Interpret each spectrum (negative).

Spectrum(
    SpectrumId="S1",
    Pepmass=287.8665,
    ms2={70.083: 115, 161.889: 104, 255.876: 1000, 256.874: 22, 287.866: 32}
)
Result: Reads as inorganic or metal-containing ion. This scan alone may not settle the call. Estimated probability 0.78. RT = 29.2 min CE 21.5.

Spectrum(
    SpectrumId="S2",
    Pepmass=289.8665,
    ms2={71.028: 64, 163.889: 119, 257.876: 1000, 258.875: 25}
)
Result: Reads as inorganic or metal-containing ion. This scan alone may not settle the call. Estimated probability 0.78. RT = 29.2 min CE 21.5.

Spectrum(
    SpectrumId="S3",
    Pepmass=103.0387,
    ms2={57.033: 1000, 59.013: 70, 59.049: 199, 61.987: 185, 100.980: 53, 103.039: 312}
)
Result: Neutral losses: CO2 to 59.049, CH2O2 to 57.033. RT = 29.2 min CE 21.5.

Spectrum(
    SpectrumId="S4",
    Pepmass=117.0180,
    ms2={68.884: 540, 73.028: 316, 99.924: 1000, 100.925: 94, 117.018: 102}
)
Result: Reads as inorganic or metal-containing ion. Estimated probability 0.65. The spectrum may be mixed. RT = 29.2 min CE 21.5.

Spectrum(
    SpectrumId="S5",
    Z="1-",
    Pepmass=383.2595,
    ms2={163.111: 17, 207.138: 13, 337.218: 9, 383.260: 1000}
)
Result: Likely formula C25H36O3 ([M-H]-, ion C25H35O3-). Likely class: Benzene and substituted derivatives. Estimated probability 0.99. RT = 29.2 min CE 21.5.
Annotated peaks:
- 383.260 C25H35O3- precursor
- 337.218 C23H29O2- (loss of C2H6O)
- 207.138 C13H19O2-

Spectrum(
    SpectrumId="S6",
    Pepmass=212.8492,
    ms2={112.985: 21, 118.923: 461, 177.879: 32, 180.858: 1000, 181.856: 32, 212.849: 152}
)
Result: Reads as inorganic or metal-containing ion. Estimated probability 0.80. The spectrum may be mixed. RT = 29.2 min CE 21.5.

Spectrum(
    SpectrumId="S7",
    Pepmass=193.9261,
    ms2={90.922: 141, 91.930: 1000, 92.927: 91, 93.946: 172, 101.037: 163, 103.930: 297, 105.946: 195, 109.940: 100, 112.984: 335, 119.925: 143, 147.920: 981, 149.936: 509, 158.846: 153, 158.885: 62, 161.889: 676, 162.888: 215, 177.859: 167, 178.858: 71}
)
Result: Reads as inorganic or metal-containing ion. Estimated probability 0.80. The spectrum may be mixed. RT = 29.2 min CE 21.5.

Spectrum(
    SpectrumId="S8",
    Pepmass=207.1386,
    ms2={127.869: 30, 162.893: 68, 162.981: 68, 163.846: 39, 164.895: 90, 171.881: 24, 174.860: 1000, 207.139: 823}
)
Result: Reads as inorganic or metal-containing ion. Estimated probability 0.80. The spectrum may be mixed. RT = 29.2 min CE 21.5.

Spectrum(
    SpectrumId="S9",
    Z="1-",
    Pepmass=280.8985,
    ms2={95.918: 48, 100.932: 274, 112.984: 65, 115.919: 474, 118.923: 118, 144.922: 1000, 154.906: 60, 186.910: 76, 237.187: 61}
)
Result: Reads as inorganic or metal-containing ion. Estimated probability 0.80. RT = 29.2 min CE 21.5.

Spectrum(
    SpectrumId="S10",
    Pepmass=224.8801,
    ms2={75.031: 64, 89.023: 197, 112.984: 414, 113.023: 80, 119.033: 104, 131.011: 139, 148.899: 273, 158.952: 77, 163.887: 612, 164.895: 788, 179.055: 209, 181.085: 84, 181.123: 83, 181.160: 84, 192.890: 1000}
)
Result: Reads as inorganic or metal-containing ion. Estimated probability 0.80. The spectrum may be mixed. RT = 29.2 min CE 21.5.

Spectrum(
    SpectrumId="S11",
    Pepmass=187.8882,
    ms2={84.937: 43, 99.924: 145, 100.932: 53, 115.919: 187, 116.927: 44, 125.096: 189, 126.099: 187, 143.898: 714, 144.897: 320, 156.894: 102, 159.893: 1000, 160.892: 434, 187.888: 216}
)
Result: Reads as inorganic or metal-containing ion. Estimated probability 0.80. RT = 29.2 min CE 21.5.

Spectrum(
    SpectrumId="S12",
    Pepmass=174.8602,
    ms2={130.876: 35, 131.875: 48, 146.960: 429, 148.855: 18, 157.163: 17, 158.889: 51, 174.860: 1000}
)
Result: Reads as inorganic or metal-containing ion. Estimated probability 0.80. The spectrum may be mixed. RT = 29.2 min CE 21.5.

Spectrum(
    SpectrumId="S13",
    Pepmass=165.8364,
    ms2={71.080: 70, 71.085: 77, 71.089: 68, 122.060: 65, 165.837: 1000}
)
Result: Reads as inorganic or metal-containing ion. This scan alone may not settle the call. Estimated probability 0.78. The spectrum may be mixed. RT = 29.2 min CE 21.5.

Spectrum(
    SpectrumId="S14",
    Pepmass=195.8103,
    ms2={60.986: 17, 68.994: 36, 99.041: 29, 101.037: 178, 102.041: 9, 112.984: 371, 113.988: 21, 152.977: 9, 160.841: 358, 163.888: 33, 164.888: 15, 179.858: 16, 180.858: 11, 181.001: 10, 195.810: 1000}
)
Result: Reads as inorganic or metal-containing ion. Estimated probability 0.80. RT = 29.2 min CE 21.5.

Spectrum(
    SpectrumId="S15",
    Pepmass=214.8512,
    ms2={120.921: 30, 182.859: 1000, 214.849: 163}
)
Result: Reads as inorganic or metal-containing ion. This scan alone may not settle the call. Estimated probability 0.78. The spectrum may be mixed. RT = 29.2 min CE 21.5.

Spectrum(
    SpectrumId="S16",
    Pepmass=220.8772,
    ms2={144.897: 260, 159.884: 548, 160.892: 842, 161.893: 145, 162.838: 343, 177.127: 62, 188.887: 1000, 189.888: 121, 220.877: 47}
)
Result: Reads as inorganic or metal-containing ion. Estimated probability 0.80. RT = 29.2 min CE 21.5.

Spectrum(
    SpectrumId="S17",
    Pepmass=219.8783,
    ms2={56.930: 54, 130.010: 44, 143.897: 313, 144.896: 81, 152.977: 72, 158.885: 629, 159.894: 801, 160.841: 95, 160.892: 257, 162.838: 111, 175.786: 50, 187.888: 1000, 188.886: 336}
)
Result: Reads as inorganic or metal-containing ion. Estimated probability 0.80. RT = 29.2 min CE 21.5.

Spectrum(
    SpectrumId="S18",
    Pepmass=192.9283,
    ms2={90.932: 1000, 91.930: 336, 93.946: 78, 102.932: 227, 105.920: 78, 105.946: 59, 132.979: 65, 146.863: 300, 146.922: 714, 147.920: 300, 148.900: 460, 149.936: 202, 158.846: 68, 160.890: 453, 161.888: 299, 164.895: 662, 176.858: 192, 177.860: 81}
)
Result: Reads as inorganic or metal-containing ion. Estimated probability 0.80. RT = 29.2 min CE 21.5.

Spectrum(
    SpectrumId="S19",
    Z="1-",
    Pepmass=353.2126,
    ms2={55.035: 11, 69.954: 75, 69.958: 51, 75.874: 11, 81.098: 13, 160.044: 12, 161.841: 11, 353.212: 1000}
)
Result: Best ion formula, uncertain: C23H29O3-. This scan alone may not settle the call. RT = 29.2 min CE 21.5.

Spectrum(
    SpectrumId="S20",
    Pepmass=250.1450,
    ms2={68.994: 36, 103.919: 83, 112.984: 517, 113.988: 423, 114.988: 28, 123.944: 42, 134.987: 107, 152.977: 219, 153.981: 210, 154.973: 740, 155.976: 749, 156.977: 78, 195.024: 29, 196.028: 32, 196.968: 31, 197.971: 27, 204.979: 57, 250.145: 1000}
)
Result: Reads as inorganic or metal-containing ion. Estimated probability 0.80. The spectrum may be mixed. RT = 29.2 min CE 21.5.

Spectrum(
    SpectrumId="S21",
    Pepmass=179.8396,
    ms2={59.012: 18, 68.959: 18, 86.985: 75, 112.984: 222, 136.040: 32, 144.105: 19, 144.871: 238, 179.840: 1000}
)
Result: Reads as inorganic or metal-containing ion. Estimated probability 0.80. RT = 29.2 min CE 21.5.

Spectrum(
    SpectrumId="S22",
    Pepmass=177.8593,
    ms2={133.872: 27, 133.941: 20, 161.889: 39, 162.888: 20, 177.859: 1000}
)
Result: Reads as inorganic or metal-containing ion. Estimated probability 0.65. RT = 29.2 min CE 21.5.

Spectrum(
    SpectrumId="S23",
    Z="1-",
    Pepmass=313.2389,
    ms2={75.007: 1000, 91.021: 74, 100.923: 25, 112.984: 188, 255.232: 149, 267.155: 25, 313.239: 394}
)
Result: Likely formula C18H34O4 ([M-H]-, ion C18H33O4-). RT = 29.2 min CE 21.5.

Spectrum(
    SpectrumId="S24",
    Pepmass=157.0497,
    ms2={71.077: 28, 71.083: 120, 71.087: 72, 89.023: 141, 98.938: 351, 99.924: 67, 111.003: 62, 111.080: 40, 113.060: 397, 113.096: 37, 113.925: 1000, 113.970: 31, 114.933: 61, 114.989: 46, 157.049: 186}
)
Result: Reads as inorganic or metal-containing ion. Estimated probability 0.80. The spectrum may be mixed. RT = 29.2 min CE 21.5.

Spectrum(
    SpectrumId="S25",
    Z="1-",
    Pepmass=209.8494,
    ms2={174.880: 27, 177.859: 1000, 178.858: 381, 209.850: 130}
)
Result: Reads as inorganic or metal-containing ion. Estimated probability 0.80. RT = 29.3 min CE 21.5.

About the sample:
Sample origin: Solanum lycopersicum
Instrument: Thermo Q Exactive Plus Orbitrap
Study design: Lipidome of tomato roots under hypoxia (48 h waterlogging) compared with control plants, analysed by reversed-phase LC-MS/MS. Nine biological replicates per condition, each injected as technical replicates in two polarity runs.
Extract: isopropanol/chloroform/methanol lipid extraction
Method: C30 reversed phase, negative mode
Treatment: control (no waterlogging)
Strain: Moneymaker
Material: roots
Study: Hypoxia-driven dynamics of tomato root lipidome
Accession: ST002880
